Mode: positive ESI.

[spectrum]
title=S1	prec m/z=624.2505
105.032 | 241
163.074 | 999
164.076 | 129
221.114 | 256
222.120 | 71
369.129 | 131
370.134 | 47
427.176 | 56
Best ion formula, uncertain: C26H42NO16+. This scan alone may not settle the call. Observed at 7.0 min.
Fragment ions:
- 105.032 = C7H5O+
- 163.074 = C10H11O2+
- 221.114 = C13H17O3+

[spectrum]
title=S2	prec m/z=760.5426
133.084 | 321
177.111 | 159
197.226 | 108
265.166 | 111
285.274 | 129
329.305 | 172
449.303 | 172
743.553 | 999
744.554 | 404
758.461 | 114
Best ion formula, uncertain: C37H78NO14+. Observed at 7.2 min.

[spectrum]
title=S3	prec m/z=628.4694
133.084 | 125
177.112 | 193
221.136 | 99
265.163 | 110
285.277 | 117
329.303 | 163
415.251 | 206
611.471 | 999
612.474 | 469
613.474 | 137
Best ion formula, uncertain: C34H66N3O5S+. Observed at 7.3 min.
Structure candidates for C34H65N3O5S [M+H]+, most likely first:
- 0.36 Squalamine, CC(C)C(CCC(C)C1CCC2C3C(O)CC4CC(NCCCNCCCCN)CCC4(C)C3CCC12C)OS(=O)(=O)O
- 0.64 not listed
Fragment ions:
- 265.163 = C16H25OS+
- 285.277 = C18H37O2+
- 329.303 = C20H41O3+
- 415.251 = C22H39O5S+

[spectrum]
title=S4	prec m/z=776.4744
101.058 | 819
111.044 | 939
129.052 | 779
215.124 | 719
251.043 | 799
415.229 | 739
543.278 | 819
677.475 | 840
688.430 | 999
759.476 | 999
Best ion formula, uncertain: C39H70NO14+. This scan alone may not settle the call. Observed at 7.6 min.
Fragment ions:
- 101.058 = C5H9O2+
- 111.044 = C6H7O2+
- 129.052 = C6H9O3+
- 215.124 = C11H19O4+
- 543.278 = C27H43O11+
- 677.475 = C36H69O11+ (C3HNO3 lost)

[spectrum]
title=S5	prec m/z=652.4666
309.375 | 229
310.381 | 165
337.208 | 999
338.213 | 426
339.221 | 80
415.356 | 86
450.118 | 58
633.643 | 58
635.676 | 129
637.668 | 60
Best ion formula, uncertain: C35H68NNaO6P+. This ion alone may not settle the call. Observed at 7.7 min.

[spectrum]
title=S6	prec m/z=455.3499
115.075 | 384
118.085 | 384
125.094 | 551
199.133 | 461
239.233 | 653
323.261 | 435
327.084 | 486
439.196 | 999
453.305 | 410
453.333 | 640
Best ion formula, uncertain: C30H47O3+. This ion alone may not settle the call. Observed at 7.9 min.

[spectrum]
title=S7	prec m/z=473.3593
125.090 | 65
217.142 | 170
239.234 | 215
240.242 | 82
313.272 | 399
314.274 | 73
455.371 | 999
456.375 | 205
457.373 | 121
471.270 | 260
Best ion formula, uncertain: C30H49O4+. This scan alone may not settle the call. Much of the strong signal is not assigned to this ion. Observed at 7.9 min.

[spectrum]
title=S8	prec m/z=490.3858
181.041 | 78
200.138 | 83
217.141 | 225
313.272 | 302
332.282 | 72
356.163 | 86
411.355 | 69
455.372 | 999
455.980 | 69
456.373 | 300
Best ion formula, uncertain: C30H52NO4+. This ion alone may not settle the call. Observed at 7.9 min.
Fragment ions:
- 217.141 = C11H21O4+
- 313.272 = C19H37O3+

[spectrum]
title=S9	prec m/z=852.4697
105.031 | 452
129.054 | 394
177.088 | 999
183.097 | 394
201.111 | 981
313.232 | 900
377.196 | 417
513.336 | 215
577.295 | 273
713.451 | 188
Best ion formula, uncertain: C44H70NO15+. Observed at 8.3 min.
Fragment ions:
- 105.031 = C7H5O+
- 129.054 = C6H9O3+
- 177.088 = C11H13O2+
- 201.111 = C10H17O4+
- 313.232 = C18H33O4+
- 377.196 = C21H29O6+
- 513.336 = C28H49O8+
- 577.295 = C31H45O10+

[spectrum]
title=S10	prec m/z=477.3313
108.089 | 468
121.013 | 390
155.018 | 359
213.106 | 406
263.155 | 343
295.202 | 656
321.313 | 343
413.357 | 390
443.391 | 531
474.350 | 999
Best ion formula, uncertain: C30H46NaO3+. This ion alone may not settle the call. Observed at 8.4 min.

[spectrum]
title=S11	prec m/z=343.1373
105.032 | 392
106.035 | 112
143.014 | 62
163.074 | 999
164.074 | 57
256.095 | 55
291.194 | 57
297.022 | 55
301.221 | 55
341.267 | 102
Best ion formula, uncertain: C16H23O8+. This scan alone may not settle the call. Observed at 8.8 min.
Fragment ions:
- 105.032 = C7H5O+
- 163.074 = C10H11O2+

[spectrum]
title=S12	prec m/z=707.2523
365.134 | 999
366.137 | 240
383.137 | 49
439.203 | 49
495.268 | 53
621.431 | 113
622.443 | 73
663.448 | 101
Best ion formula, uncertain: C32H44NaO16+. Observed at 9.0 min.
Fragment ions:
- 439.203 = C24H32NaO6+

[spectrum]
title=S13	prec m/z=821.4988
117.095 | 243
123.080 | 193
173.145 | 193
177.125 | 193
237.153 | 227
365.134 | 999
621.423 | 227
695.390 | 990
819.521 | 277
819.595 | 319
C43H74NaO13+; most likely C43H74O13 as [M+Na]+. No structure assigned. This ion alone may not settle the call. Observed at 9.1 min.
Fragment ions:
- 123.080 = C8H11O+

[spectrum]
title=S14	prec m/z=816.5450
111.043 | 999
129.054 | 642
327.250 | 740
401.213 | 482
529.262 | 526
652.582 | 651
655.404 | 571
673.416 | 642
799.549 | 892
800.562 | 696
Best ion formula, uncertain: C43H78NO13+. Observed at 9.1 min.
Fragment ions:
- 111.043 = C6H7O2+
- 129.054 = C6H9O3+
- 327.250 = C19H35O4+
- 529.262 = C26H41O11+
- 655.404 = C35H59O11+
- 673.416 = C35H61O12+

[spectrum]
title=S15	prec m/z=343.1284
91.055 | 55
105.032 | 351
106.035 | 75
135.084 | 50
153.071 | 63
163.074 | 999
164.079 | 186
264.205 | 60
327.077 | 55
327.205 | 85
Best ion formula, uncertain: C13H24N2NaO5S+. The call may need more than this one scan. Observed at 9.3 min.
Fragment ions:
- 91.055 = C7H7+
- 135.084 = C6H15OS+

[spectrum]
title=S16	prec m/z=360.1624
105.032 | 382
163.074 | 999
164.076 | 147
Best ion formula, uncertain: C16H26NO8+. This scan alone may not settle the call. Observed at 9.5 min.
Fragment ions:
- 105.032 = C7H5O+
- 163.074 = C10H11O2+

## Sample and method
Organism or sample type: Homo sapiens
Instrument: maXis
Study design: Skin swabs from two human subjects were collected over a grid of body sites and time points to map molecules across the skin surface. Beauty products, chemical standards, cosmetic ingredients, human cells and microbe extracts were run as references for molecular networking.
Run details: material: skin swab
Title: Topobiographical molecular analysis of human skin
